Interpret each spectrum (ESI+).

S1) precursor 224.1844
picco 55.0542 int. 75 "C4H7+ (C6H19NO4 lost)"; picco 57.0699 int. 101 "C4H9+ (C6H17NO4 lost)"; picco 58.0651 int. 237; picco 60.0806 int. 154; picco 71.0487 int. 42 "C4H7O+ (C6H19NO3 lost)"
picco 79.0538 int. 191 "C6H7+ (C4H19NO4 lost)"; picco 83.0850 int. 70 "C6H11+ (C4H15NO4 lost)"; picco 89.0591 int. 920 "C4H9O2+ (C6H17NO2 lost)"; picco 91.0536 int. 41 "C7H7+ (C3H19NO4 lost)"; picco 93.0693 int. 540 "C7H9+ (C3H17NO4 lost)"
picco 99.0434 int. 113 "C5H7O2+ (C5H19NO2 lost)"; picco 101.0955 int. 208 "C6H13O+ (C4H13NO3 lost)"; picco 109.0641 int. 42 "C7H9O+ (C3H17NO3 lost)"; picco 119.0483 int. 56; picco 121.0641 int. 459
picco 133.0851 int. 305; picco 137.0952 int. 49; picco 145.1215 int. 132 "C8H17O2+ (C2H9NO2 lost)"; picco 149.0952 int. 47; picco 151.0956 int. 327 "C6H15O4+ (C4H11N lost)"
picco 165.0537 int. 1000; picco 192.0641 int. 85; picco 200.9714 int. 56; picco 207.1366 int. 186; picco 207.1577 int. 376 "C10H23O4+ (NH3 lost)"
-> Composition C10H26NO4+; not identified further. Likely class: Organooxygen compounds. Elutes at 5.0 min.

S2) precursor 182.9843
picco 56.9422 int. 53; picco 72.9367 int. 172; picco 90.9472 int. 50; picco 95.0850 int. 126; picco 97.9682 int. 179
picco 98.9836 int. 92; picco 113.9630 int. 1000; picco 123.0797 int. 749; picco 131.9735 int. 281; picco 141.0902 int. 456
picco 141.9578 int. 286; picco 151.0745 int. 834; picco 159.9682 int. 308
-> Probably not a sample metabolite as such: iron adduct ion, FeC5H7N2O2+. A better scan would help confirm this. Elutes at 5.0 min.

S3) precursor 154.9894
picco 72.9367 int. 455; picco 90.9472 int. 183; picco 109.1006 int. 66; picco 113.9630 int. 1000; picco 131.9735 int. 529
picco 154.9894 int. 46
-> Likely inorganic or metal-containing ion. Elutes at 4.9 min.

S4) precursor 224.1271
picco 58.0651 int. 88 "C3H8N+ (C9H10O3 lost)"; picco 60.0807 int. 65 "C3H10N+ (C9H8O3 lost)"; picco 70.0648 int. 41 "C4H8N+ (C8H10O3 lost)"; picco 71.0488 int. 56 "C4H7O+ (C8H11NO2 lost)"; picco 79.0538 int. 71 "C6H7+ (C6H11NO3 lost)"
picco 93.0694 int. 228 "C7H9+ (C5H9NO3 lost)"; picco 99.0435 int. 303 "C5H7O2+ (C7H11NO lost)"; picco 107.0850 int. 84 "C8H11+ (C4H7NO3 lost)"; picco 109.0642 int. 65 "C7H9O+ (C5H9NO2 lost)"; picco 121.0641 int. 169 "C8H9O+ (C4H9NO2 lost)"
picco 121.1002 int. 25 "C9H13+ (C3H5NO3 lost)"; picco 123.0798 int. 44 "C8H11O+ (C4H7NO2 lost)"; picco 123.1160 int. 35 "C9H15+ (C3H3NO3 lost)"; picco 125.0955 int. 24 "C8H13O+ (C4H5NO2 lost)"; picco 137.0954 int. 39 "C9H13O+ (C3H5NO2 lost)"
picco 149.0953 int. 43 "C10H13O+ (C2H5NO2 lost)"; picco 165.0538 int. 407 "C9H9O3+ (C3H9N lost)"; picco 165.1095 int. 54; picco 165.1263 int. 40 "C11H17O+ (CHNO2 lost)"; picco 167.1059 int. 104 "C10H15O2+ (C2H3NO lost)"
picco 183.1371 int. 133; picco 189.1266 int. 23; picco 192.1373 int. 69; picco 193.1409 int. 558; picco 206.1163 int. 38 "C12H16NO2+ (H2O lost)"
picco 206.1527 int. 37; picco 207.1368 int. 129; picco 224.1270 int. 1000 "C12H18NO3+ precursor"
-> Ion formula probably C12H18NO3+. Elutes at 4.9 min.

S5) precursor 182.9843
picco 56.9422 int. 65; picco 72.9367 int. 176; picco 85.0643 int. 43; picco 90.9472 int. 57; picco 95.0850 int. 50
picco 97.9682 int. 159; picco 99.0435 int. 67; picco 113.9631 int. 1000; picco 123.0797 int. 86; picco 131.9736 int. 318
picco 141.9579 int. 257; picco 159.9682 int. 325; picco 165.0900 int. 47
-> Likely inorganic or metal-containing ion. Elutes at 4.9 min.

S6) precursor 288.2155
picco 72.9618 int. 51; picco 88.0389 int. 167; picco 90.9761 int. 185; picco 95.0848 int. 45 "C7H11+ (C8H19NO4 lost)"; picco 99.0435 int. 221 "C5H7O2+ (C10H23NO2 lost)"
picco 107.0848 int. 82 "C8H11+ (C7H19NO4 lost)"; picco 109.0641 int. 73 "C7H9O+ (C8H21NO3 lost)"; picco 123.0797 int. 62 "C8H11O+ (C7H19NO3 lost)"; picco 125.0956 int. 49 "C8H13O+ (C7H17NO3 lost)"; picco 128.0701 int. 51
picco 149.0953 int. 50 "C10H13O+ (C5H17NO3 lost)"; picco 165.1264 int. 107; picco 167.1058 int. 229; picco 174.0758 int. 70 "C7H12NO4+ (C8H18 lost)"; picco 183.1369 int. 178 "C11H19O2+ (C4H11NO2 lost)"
picco 189.1269 int. 53 "C13H17O+ (C2H13NO3 lost)"; picco 207.1364 int. 72 "C13H19O2+ (C2H11NO2 lost)"; picco 220.9335 int. 51; picco 225.1472 int. 1000 "C13H21O3+ (C2H9NO lost)"; picco 226.8919 int. 47
picco 235.1314 int. 68; picco 237.9074 int. 63; picco 239.0902 int. 66; picco 241.1193 int. 48; picco 253.1068 int. 50
picco 253.1430 int. 87; picco 256.1439 int. 111; picco 271.1489 int. 51
-> C15H30NO4+; most likely C15H26O4 as [M+NH4]+. No structure assigned. Elutes at 4.9 min.

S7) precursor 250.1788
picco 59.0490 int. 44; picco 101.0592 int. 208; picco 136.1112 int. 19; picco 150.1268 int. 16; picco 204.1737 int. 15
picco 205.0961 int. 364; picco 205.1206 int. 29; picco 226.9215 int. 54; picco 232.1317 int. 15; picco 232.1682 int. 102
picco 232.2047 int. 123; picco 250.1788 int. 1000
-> C15H24NO2+; most likely C15H23NO2 as [M+H]+. No structure assigned. Elutes at 5.0 min.

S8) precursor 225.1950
picco 71.0488 int. 68 "C4H7O+ (C9H18N2 lost)"; picco 93.0694 int. 43 "C7H9+ (C6H16N2O lost)"; picco 99.0435 int. 216; picco 107.0849 int. 62 "C8H11+ (C5H14N2O lost)"; picco 109.0643 int. 49 "C7H9O+ (C6H16N2 lost)"
picco 123.0798 int. 50 "C8H11O+ (C5H14N2 lost)"; picco 137.0955 int. 75 "C9H13O+ (C4H12N2 lost)"; picco 149.0954 int. 68; picco 151.1221 int. 216 "C9H15N2+ (C4H10O lost)"; picco 165.0900 int. 41
picco 165.1263 int. 45 "C11H17O+ (C2H8N2 lost)"; picco 166.0570 int. 46; picco 167.1057 int. 63; picco 183.1370 int. 71; picco 189.1262 int. 40
picco 207.1370 int. 291; picco 207.1844 int. 959 "C13H23N2+ (H2O lost)"; picco 225.1947 int. 1000 "C13H25N2O+ precursor"
-> C13H25N2O+; most likely C13H24N2O as [M+H]+. No structure assigned. Elutes at 4.8 min.

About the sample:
Listed for the study as a whole: environmental samples, Synechococcus
Acquired on: Q Exactive Plus
Preparation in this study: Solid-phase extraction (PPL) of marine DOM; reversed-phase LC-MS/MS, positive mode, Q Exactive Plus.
Method: positive mode MS2, Q Exactive Plus
Material: algal extract
Project: DOM Inter-Laboratory-LCMS-2021-Lab030
